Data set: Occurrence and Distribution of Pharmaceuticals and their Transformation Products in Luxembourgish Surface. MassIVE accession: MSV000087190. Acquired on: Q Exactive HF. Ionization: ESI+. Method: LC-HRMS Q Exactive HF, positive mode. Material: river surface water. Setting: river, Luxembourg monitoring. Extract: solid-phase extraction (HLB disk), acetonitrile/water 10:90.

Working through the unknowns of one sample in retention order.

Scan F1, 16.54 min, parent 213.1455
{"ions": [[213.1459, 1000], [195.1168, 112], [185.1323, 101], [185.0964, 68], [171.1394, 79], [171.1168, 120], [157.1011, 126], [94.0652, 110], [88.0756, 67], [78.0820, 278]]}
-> Tentative composition C10H22NaO3+. This ion alone may not settle the call.

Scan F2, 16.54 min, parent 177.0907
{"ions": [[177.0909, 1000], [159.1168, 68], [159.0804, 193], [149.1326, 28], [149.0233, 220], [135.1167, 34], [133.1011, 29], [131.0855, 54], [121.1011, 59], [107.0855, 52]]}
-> Composition C11H13O2+; not identified further. A better scan would help confirm this. Confidence 0.98.
Peak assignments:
177.0909 C11H13O2+ (precursor)
159.0804 C11H11O+ (H2O lost)
133.1011 C10H13+ (CO2 lost)
131.0855 C10H11+ (CH2O2 lost)
121.1011 C9H13+ (C2O2 lost)
107.0855 C8H11+ (C3H2O2 lost)

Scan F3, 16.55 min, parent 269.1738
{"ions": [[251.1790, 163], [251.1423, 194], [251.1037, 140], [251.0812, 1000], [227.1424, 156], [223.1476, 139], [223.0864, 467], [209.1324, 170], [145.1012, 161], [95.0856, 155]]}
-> Tentative composition C15H25O4+.
